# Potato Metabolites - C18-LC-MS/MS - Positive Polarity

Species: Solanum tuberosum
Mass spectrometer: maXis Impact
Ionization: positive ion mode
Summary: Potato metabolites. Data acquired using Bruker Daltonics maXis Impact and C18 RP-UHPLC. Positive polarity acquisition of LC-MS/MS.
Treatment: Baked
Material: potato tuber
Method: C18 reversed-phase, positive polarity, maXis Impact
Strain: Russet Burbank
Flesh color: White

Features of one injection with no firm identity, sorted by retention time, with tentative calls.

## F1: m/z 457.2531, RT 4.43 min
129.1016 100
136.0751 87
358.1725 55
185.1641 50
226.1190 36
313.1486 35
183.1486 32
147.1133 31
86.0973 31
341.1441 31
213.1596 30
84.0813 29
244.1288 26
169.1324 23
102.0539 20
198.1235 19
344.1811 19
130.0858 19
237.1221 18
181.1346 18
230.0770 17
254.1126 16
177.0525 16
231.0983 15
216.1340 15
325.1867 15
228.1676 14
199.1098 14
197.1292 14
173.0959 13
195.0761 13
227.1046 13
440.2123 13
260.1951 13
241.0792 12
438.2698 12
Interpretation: Low-mass fragments fit 102.0539 C4H8NO2+, 86.0973 C5H12N+, 84.0813 C5H10N+. Commonly read as 86.0973 (leucine or isoleucine immonium), 84.0813 (lysine or pipecolate immonium), though other structures fit.

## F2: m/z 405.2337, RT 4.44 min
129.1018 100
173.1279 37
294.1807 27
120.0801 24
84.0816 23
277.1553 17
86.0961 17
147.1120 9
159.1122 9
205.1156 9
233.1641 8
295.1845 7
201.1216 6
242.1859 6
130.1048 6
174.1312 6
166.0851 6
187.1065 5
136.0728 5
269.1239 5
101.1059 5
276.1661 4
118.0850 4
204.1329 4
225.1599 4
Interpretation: Likely formula C17H32N4O7 ([M+H]+, ion C17H33N4O7+). Likely class: Polypeptides. This scan alone may not settle the call. Confidence 0.86.
Candidates for C17H32N4O7 [M+H]+, with the chance of each: 13% CC(C)CC(NC(=O)C(CO)NC(=O)C(NC(=O)C(N)CO)C(C)C)C(=O)O (in silico); 4% CCC(C)C(NC(=O)C(CO)NC(=O)C(NC(=O)C(N)CO)C(C)C)C(=O)O (in silico); 83% something else
Fragment ions: 294.1807: C15H24N3O3+ loss of C2H9NO4; 277.1553: C15H21N2O3+ loss of C2H12N2O4; 242.1859: C12H24N3O2+ loss of C5H9NO5; 233.1641: C14H21N2O+ loss of C3H12N2O6; 225.1599: C12H21N2O2+ loss of C5H12N2O5; 204.1329: C8H18N3O3+; 187.1065: C8H15N2O3+; 173.1279: C8H17N2O2+; 159.1122: C7H15N2O2+; 147.1120: C6H15N2O2+; 86.0961: C5H12N+; 84.0816: C5H10N+

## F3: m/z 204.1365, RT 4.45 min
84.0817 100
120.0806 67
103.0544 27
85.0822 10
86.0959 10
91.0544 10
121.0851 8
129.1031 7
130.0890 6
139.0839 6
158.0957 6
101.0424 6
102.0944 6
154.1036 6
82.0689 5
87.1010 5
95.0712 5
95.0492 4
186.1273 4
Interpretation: Low-mass fragments fit 158.0957 C11H12N+, 103.0544 C8H7+, 91.0544 C7H7+, 86.0959 C5H12N+, 84.0817 C5H10N+. Commonly read as 84.0817 (lysine or pipecolate immonium), though other structures fit.

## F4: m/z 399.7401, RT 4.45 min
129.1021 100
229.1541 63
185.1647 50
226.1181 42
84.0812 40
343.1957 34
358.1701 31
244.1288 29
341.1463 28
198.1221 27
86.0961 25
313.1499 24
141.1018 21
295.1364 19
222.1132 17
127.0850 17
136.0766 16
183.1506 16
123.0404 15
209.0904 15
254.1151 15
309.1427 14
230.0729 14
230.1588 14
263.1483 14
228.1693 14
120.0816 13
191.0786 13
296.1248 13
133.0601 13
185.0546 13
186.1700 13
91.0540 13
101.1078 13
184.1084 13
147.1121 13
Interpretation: Low-mass fragments fit 147.1121 C6H15N2O2+, 136.0766 C8H10NO+, 101.1078 C5H13N2+, 91.0540 C7H7+, 86.0961 C5H12N+, 84.0812 C5H10N+. Commonly read as 136.0766 (tyrosine immonium), 86.0961 (leucine or isoleucine immonium), 84.0812 (lysine or pipecolate immonium), though other structures fit.

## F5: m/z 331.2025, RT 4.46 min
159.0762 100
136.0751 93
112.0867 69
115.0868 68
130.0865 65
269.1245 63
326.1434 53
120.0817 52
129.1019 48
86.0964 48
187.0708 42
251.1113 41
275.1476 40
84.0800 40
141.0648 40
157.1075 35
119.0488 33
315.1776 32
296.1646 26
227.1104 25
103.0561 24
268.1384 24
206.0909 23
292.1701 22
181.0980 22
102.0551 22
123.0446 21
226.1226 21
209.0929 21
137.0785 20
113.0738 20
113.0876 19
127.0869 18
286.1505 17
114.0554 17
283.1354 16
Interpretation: Mass differences fit H2O + NH3 to 296.1646. Low-mass fragments fit 123.0446 C7H7O2+, 115.0868 C5H11N2O+, 114.0554 C5H8NO2+, 102.0551 C4H8NO2+, 86.0964 C5H12N+, 84.0800 C5H10N+. Commonly read as 86.0964 (leucine or isoleucine immonium), 84.0800 (lysine or pipecolate immonium), though other structures fit.

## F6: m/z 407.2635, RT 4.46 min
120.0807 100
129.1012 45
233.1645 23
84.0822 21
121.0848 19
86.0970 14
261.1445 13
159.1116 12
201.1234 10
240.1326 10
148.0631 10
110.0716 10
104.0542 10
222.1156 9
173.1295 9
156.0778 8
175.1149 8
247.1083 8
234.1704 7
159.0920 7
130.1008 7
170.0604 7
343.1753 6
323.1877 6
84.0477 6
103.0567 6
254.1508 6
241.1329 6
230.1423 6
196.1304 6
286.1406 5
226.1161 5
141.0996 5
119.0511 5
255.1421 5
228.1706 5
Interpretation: [M+H]+ of C21H34N4O4; a weak lead is isoleucylphenylalanyllysine, CCC(C)C(N)C(=O)NC(Cc1ccccc1)C(=O)NC(CCCCN)C(=O)O or something close to it. Likely class: Polypeptides. This scan alone may not settle the call. Confidence 0.50.
Fragment ions: 323.1877: C19H23N4O+ loss of C2H12O3; 254.1508: C12H20N3O3+ loss of C9H15NO; 247.1083: C13H15N2O3+ loss of C8H20N2O; 240.1326: C11H18N3O3+ loss of C10H17NO; 233.1645: C14H21N2O+ loss of C7H14N2O3; 228.1706: C11H22N3O2+ loss of C10H13NO2; 201.1234: C9H17N2O3+; 196.1304: C6H18N3O4+; 173.1295: C8H17N2O2+; 170.0604: C11H8NO+; 159.1116: C7H15N2O2+; 159.0920: C10H11N2+; 148.0631: C8H8N2O+•; 110.0716: C5H8N3+; 86.0970: C5H12N+

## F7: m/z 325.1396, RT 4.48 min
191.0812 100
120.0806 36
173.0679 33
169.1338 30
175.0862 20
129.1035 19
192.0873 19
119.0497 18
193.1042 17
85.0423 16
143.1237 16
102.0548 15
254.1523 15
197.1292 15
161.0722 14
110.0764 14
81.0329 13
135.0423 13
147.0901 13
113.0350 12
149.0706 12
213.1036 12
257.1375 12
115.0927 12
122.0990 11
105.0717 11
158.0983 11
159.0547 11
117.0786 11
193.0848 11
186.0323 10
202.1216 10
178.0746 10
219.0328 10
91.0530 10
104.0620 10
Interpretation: Likely formula C15H20N2O6 ([M+H]+, ion C15H21N2O6+). Confidence 0.77.
Candidates for C15H20N2O6 [M+H]+, with the chance of each: 28% Quinoxalinedione + 2Methyl +, Cc1cc2[nH]c(=O)c(=O)n(CC(O)C(O)C(O)CO)c2cc1C; 11% Cc1cc2[nH]c(=O)c(=O)n(C(O)C(O)C(O)CCO)c2cc1C (in silico); 61% something else
Fragment ions: 257.1375: C13H21O5+ loss of C2N2O; 213.1036: C13H13N2O+ loss of C2H8O5; 202.1216: C13H16NO+ loss of C2H5NO5; 197.1292: C10H17N2O2+ loss of C5H4O4; 191.0812: C10H11N2O2+ loss of C5H10O4; 178.0746: C9H10N2O2+•; 175.0862: C10H11N2O+ loss of C5H10O5; 169.1338: C9H17N2O+ loss of C6H4O5; 159.0547: C9H7N2O+ loss of C6H14O5; 149.0706: C8H9N2O+ loss of C7H12O5; 119.0497: C8H7O+; 113.0350: C4H5N2O2+; 104.0620: C8H8+•; 102.0548: C4H8NO2+; 81.0329: C5H5O+

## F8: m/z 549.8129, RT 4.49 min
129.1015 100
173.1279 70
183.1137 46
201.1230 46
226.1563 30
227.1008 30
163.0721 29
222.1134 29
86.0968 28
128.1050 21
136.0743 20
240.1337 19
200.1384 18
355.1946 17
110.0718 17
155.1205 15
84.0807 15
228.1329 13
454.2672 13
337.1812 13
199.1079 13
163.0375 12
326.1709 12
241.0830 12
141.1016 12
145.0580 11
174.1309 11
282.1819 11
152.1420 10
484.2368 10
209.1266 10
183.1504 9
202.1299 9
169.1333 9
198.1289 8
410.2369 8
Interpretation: Low-mass fragments fit 86.0968 C5H12N+, 84.0807 C5H10N+. Commonly read as 86.0968 (leucine or isoleucine immonium), though other structures fit.

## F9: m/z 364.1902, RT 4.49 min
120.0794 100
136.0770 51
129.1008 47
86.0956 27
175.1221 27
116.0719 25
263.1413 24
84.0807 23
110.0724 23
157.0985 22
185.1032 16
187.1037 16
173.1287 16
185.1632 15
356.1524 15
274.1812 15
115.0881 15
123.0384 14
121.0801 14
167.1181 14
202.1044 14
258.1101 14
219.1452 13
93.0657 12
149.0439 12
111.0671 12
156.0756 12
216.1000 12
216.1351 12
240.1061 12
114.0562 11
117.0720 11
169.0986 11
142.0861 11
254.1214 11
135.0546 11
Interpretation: Tentative composition C15H30N3O5S+. This scan alone may not settle the call.

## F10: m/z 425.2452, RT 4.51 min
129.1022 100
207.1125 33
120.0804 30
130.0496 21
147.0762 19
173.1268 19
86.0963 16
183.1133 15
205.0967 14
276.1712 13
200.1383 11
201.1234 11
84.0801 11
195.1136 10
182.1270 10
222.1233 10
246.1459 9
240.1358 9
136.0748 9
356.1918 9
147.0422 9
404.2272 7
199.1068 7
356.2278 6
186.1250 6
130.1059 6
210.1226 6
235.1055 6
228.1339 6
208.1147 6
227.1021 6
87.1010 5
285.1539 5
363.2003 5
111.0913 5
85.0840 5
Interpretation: Low-mass fragments fit 147.0762 C5H11N2O3+, 130.0496 C5H8NO3+, 86.0963 C5H12N+, 84.0801 C5H10N+. Commonly read as 86.0963 (leucine or isoleucine immonium), though other structures fit.

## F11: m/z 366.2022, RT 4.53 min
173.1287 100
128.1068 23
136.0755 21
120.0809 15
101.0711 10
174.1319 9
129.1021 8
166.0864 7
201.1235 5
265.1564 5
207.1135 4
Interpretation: [M+H]+ of C18H27N3O5; a weak lead is Thr-Val-Phe, CC(C)C(NC(=O)C(N)C(C)O)C(=O)NC(Cc1ccccc1)C(=O)O or something close to it. Likely class: Polypeptides. Confidence 0.50.
Candidates for C18H27N3O5 [M+H]+, with the chance of each: 50% Thr-Val-Phe, CC(C)C(NC(=O)C(N)C(C)O)C(=O)NC(Cc1ccccc1)C(=O)O; 50% something else
Fragment ions: 207.1135: C11H15N2O2+ loss of C7H13NO3; 201.1235: C9H17N2O3+ loss of C9H11NO2; 173.1287: C8H17N2O2+ loss of C10H11NO3; 166.0864: C9H12NO2+; 136.0755: C8H10NO+; 128.1068: C7H14NO+; 101.0711: C4H9N2O+

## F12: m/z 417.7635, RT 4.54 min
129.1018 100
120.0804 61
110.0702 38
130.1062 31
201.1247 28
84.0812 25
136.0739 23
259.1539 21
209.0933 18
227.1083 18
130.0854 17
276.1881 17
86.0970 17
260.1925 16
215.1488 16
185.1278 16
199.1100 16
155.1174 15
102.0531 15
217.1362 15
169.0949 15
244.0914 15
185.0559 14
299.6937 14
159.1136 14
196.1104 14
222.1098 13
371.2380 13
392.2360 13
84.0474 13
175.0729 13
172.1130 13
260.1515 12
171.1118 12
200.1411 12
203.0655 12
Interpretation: Low-mass fragments fit 172.1130 C12H14N+, 86.0970 C5H12N+, 84.0812 C5H10N+. Commonly read as 86.0970 (leucine or isoleucine immonium), 84.0812 (lysine or pipecolate immonium), though other structures fit.

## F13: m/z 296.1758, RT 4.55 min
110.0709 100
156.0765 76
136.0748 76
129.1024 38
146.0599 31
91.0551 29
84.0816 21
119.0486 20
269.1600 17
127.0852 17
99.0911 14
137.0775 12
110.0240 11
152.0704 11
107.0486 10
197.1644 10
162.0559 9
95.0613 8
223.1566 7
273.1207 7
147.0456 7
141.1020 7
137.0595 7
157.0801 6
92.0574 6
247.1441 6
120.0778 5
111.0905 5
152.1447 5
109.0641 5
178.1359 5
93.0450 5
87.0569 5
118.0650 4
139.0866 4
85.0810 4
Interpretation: Low-mass fragments fit 99.0911 C5H11N2+, 95.0613 C5H7N2+, 91.0551 C7H7+, 84.0816 C5H10N+. Commonly read as 91.0551 (benzyl or tropylium), 84.0816 (lysine or pipecolate immonium), though other structures fit.

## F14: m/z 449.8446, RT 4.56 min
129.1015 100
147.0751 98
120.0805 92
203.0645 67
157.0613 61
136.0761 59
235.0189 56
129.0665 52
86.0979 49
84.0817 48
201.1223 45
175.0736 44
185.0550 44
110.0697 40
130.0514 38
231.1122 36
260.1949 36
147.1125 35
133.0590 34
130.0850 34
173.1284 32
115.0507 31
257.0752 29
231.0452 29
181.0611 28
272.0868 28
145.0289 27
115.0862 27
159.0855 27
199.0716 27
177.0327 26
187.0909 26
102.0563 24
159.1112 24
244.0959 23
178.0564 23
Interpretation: Low-mass fragments fit 147.1125 C6H15N2O2+, 136.0761 C8H10NO+, 115.0862 C5H11N2O+, 84.0817 C5H10N+. Commonly read as 136.0761 (tyrosine immonium), 84.0817 (lysine or pipecolate immonium), though other structures fit.

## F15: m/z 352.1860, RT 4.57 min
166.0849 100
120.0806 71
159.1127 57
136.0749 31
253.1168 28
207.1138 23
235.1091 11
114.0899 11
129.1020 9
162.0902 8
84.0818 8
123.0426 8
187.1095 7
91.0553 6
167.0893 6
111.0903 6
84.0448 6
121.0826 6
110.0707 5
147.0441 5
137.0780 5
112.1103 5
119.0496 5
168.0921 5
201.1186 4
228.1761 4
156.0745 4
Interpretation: Composition C17H26N3O5+; not identified further. Likely class: Polypeptides. Confidence 0.99.
Fragment ions: 253.1168: C12H17N2O4+ loss of C5H9NO; 235.1091: C12H15N2O3+ loss of C5H11NO2; 228.1761: C16H22N+ loss of CH4N2O5; 207.1138: C11H15N2O2+ loss of C6H11NO3; 162.0902: C10H12NO+ loss of C7H14N2O4; 159.1127: C7H15N2O2+ loss of C10H11NO3; 147.0441: C9H7O2+; 136.0749: C8H10NO+; 119.0496: C8H7O+; 110.0707: C5H8N3+; 91.0553: C7H7+; 84.0818: C5H10N+; 84.0448: C4H6NO+
